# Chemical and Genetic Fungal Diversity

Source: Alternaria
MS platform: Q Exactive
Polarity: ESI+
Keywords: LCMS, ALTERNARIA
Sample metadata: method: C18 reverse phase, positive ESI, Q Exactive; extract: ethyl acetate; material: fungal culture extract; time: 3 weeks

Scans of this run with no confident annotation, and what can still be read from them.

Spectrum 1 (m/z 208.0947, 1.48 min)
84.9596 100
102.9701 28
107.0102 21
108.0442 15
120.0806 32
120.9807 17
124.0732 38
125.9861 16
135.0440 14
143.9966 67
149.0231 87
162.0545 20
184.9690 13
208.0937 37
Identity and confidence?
Ion formula probably C9H15NNaO3+. The call may need more than this one scan. Much of the strong signal is not assigned to this ion.

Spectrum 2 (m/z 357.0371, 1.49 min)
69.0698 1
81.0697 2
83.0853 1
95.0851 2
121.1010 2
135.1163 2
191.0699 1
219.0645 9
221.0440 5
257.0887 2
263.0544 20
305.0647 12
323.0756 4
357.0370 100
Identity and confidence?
[M+Na]+ of C13H16Cl2N2O4; best candidate, uncertain: CC(=O)Nc1ccc(C(O)C(CO)NC(=O)C(Cl)Cl)cc1. Likely class: Benzene and substituted derivatives. Another ion of the same compound would help confirm this. Estimated probability 0.60.
Fragment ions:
  357.0370 = C13H16Cl2N2NaO4+ precursor
  263.0544 = C11H13ClN2NaO2+ loss of C2H3ClO2
  257.0887 = C12H14N2NaO3+ loss of CH2Cl2O
  221.0440 = C9H11ClN2NaO+
  219.0645 = C12H11O4+
  191.0699 = C11H11O3+
  135.1163 = C10H15+
  95.0851 = C7H11+
  83.0853 = C6H11+
  81.0697 = C6H9+
  69.0698 = C5H9+

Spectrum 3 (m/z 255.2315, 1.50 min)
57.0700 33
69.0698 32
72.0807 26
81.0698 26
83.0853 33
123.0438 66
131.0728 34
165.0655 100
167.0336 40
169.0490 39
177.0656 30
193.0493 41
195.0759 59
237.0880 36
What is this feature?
Composition C16H31O2+; not identified further. Much of the strong signal is not assigned to this ion.

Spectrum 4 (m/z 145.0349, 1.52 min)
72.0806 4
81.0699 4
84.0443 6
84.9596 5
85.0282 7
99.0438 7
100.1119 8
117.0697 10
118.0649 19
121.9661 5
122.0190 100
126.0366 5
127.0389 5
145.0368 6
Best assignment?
Fragments with one fitting formula: 99.0438 C5H7O2+, 85.0282 C4H5O2+, 84.0443 C4H6NO+.

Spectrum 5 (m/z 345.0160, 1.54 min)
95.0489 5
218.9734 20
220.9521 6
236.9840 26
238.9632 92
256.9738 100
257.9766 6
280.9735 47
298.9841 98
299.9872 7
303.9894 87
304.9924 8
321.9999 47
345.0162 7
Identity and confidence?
Likely inorganic or metal-containing ion. Estimated probability 0.80.

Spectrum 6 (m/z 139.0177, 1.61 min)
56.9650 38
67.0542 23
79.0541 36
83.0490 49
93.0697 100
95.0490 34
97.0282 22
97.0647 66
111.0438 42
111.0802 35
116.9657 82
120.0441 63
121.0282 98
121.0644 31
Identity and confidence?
Unknown.

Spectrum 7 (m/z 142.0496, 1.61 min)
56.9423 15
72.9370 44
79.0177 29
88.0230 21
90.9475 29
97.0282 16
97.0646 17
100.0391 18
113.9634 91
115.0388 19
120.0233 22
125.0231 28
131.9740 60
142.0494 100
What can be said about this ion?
Composition C6H8NO3+; not identified further. This scan alone may not settle the call. Much of the strong signal is not assigned to this ion.

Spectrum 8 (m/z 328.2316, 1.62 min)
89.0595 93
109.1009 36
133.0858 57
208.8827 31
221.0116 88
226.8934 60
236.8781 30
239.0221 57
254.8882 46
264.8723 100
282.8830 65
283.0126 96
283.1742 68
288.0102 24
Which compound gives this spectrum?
Ion formula probably C14H34NO7+. This scan alone may not settle the call. Much of the strong signal is not assigned to this ion.

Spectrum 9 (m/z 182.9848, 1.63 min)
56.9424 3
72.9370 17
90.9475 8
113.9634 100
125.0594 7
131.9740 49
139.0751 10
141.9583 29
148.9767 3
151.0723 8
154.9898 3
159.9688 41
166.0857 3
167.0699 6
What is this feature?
Likely inorganic or metal-containing ion. Estimated probability 0.80.

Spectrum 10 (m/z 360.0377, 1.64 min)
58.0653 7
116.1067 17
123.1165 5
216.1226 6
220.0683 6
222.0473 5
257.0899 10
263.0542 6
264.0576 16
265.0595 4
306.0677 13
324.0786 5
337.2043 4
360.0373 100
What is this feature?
Fragments with one fitting formula: 123.1165 C9H15+, 116.1067 C6H14NO+, 58.0653 C3H8N+.

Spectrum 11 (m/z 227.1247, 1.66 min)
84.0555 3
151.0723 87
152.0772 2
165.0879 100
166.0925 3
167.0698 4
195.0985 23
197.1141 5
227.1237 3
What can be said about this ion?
Ion formula probably C8H15N6O2+. Another ion of the same compound would help confirm this. Estimated probability 0.63.
Fragment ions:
  227.1237 = C8H15N6O2+ precursor
  197.1141 = C7H13N6O+ loss of CH2O
  195.0985 = C7H11N6O+ loss of CH4O
  165.0879 = C6H9N6+ loss of C2H6O2

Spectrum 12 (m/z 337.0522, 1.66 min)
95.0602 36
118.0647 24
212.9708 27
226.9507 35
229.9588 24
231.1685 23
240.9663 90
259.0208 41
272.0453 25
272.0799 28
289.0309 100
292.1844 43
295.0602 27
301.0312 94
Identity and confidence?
Likely metal adduct ion. Estimated probability 0.60.

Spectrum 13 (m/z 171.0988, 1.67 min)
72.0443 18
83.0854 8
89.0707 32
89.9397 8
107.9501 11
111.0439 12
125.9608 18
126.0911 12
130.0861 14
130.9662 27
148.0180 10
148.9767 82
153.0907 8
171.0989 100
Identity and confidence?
Ion formula probably C5H11N6O+. The call may need more than this one scan.

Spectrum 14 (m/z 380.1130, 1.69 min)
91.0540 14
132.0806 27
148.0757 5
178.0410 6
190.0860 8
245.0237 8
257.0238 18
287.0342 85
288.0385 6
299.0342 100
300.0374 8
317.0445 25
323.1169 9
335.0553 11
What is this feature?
Candidate ion formulas, none certain: C21H18NO6+ (80% of fragment height). Mass differences fit C2H7N to 335.0553. Fragments with one fitting formula: 132.0806 C9H10N+, 91.0540 C7H7+.

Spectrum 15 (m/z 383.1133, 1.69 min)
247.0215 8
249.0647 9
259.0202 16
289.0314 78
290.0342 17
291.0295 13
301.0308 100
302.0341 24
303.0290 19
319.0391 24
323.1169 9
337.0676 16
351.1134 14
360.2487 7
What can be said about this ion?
Unassigned.

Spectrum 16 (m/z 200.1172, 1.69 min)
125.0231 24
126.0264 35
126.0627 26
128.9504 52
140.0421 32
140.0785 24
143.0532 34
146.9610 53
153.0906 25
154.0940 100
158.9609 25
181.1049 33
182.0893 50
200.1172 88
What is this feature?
No annotation.

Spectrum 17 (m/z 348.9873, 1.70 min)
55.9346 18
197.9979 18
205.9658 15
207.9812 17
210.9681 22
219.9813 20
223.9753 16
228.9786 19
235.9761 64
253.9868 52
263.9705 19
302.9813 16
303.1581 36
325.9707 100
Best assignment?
Likely inorganic or metal-containing ion. Estimated probability 0.80.

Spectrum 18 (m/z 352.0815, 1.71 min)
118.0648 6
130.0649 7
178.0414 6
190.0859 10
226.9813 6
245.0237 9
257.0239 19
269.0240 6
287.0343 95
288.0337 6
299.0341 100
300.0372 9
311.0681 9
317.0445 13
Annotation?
[M+NH4]+ of C13H16Cl2N2O4; best candidate, uncertain: CC(=O)Nc1ccc(C(O)C(CO)NC(=O)C(Cl)Cl)cc1. Estimated probability 0.67.
Fragment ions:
  317.0445 = C13H15Cl2N2O3+ loss of H2O + NH3
  299.0341 = C13H13Cl2N2O2+ loss of 2 H2O + NH3
  287.0343 = C12H13Cl2N2O2+ loss of CH7NO2
  269.0240 = C12H11Cl2N2O+ loss of CH9NO3
  257.0239 = C11H11Cl2N2O+ loss of C2H9NO3
  245.0237 = C10H11Cl2N2O+
  190.0859 = C11H12NO2+
  178.0414 = C10H9ClN+
  130.0649 = C9H8N+
  118.0648 = C8H8N+
Structure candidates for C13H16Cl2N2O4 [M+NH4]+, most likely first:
  CC(=O)Nc1ccc(C(O)C(CO)NC(=O)C(Cl)Cl)cc1: 67%
  CC(=O)Nc1cccc(C(O)C(CO)NC(=O)C(Cl)Cl)c1 (in silico): 3%
  other: 30%

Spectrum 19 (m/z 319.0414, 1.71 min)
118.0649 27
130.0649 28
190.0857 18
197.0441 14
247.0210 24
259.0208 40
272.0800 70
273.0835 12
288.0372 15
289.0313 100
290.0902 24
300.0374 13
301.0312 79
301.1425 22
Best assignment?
Likely metal adduct ion. Estimated probability 0.62.

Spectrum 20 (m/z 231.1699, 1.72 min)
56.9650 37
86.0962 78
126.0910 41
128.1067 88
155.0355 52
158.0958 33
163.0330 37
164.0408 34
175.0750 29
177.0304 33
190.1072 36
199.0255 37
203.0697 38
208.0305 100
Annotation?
Ion formula probably C11H23N2O3+. This scan alone may not settle the call. Much of the strong signal is not assigned to this ion.

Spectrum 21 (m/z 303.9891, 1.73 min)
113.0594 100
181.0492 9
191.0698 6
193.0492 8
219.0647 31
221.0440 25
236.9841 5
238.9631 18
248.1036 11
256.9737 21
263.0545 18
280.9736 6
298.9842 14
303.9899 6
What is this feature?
Ion formula probably C13H9Cl2NNaO2+. Another ion of the same compound would help confirm this.

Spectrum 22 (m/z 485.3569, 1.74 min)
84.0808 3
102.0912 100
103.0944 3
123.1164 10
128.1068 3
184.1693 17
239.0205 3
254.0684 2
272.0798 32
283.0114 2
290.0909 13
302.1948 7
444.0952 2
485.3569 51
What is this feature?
[M+H]+ of C26H48N2O6; best candidate, uncertain: CC1(C)CC(OC(=O)CCC(=O)OC2CC(C)(C)N(CCO)C(C)(C)C2)CC(C)(C)N1CCO. Estimated probability 0.69.
Fragment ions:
  485.3569 = C26H49N2O6+ precursor
  302.1948 = C15H28NO5+
  184.1693 = C11H22NO+
  123.1164 = C9H15+
  102.0912 = C5H12NO+
Structure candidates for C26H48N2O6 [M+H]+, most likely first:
  CC1(C)CC(OC(=O)CCC(=O)OC2CC(C)(C)N(CCO)C(C)(C)C2)CC(C)(C)N1CCO: 69%
  CCON1C(C)(C)CC(OC(=O)CCC(=O)OC2CC(C)(C)N(OCC)C(C)(C)C2)CC1(C)C: 4%
  other: 27%

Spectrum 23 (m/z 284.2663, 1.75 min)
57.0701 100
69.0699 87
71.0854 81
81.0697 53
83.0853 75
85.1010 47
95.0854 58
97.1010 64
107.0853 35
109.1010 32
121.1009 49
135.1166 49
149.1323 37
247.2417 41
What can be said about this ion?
Fragments with one fitting formula: 83.0853 C6H11+, 81.0697 C6H9+, 71.0854 C5H11+, 69.0699 C5H9+, 57.0701 C4H9+.

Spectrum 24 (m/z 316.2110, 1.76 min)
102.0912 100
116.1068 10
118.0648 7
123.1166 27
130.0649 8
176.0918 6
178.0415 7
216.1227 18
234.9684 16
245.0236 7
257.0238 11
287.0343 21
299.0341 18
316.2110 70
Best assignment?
[M+H]+ of C16H29NO5; a weak lead is COC(=O)CCC(=O)OCCN1C(C)(C)CC(O)CC1(C)C or something close to it. Estimated probability 0.51.
Fragment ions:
  316.2110 = C16H30NO5+ precursor
  216.1227 = C10H18NO4+
  176.0918 = C7H14NO4+
  130.0649 = C9H8N+
  123.1166 = C9H15+
  118.0648 = C8H8N+
  116.1068 = C6H14NO+
  102.0912 = C5H12NO+
Structure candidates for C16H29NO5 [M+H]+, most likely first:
  COC(=O)CCC(=O)OCCN1C(C)(C)CC(O)CC1(C)C: 12%
  C=C(CC(=O)OC)OOCCN1C(C)(C)CC(O)CC1(C)C: 3%
  other: 85%

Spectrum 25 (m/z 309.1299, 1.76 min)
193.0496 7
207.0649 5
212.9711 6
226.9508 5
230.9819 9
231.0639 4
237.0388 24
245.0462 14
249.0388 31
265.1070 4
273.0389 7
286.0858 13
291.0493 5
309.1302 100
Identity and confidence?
Composition C14H22NaO6+; not identified further. This scan alone may not settle the call.

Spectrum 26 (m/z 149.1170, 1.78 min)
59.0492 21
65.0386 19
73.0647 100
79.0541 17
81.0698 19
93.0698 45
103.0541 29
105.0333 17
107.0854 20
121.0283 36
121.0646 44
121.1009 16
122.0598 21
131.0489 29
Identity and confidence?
Ion C7H17O3+, likely [M+H]+ of C7H16O3; structure open.

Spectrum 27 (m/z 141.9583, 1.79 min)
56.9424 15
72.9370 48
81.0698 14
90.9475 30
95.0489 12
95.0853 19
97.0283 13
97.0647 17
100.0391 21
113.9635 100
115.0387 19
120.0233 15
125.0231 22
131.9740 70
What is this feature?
Probably not a sample metabolite as such: iron adduct ion, FeC3H4NO2+. Estimated probability 0.97.

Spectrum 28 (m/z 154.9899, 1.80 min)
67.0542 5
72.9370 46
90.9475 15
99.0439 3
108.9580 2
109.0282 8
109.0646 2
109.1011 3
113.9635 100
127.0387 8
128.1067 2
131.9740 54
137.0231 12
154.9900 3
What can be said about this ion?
Likely inorganic or metal-containing ion. Estimated probability 0.80.

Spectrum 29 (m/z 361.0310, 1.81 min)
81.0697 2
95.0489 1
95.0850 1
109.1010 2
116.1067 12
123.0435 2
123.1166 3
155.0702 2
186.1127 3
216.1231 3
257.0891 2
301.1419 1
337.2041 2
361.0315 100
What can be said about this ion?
Fragments with one fitting formula: 155.0702 C8H11O3+, 123.1166 C9H15+, 123.0435 C7H7O2+, 116.1067 C6H14NO+, 109.1010 C8H13+, 95.0850 C7H11+, 95.0489 C6H7O+, 81.0697 C6H9+.
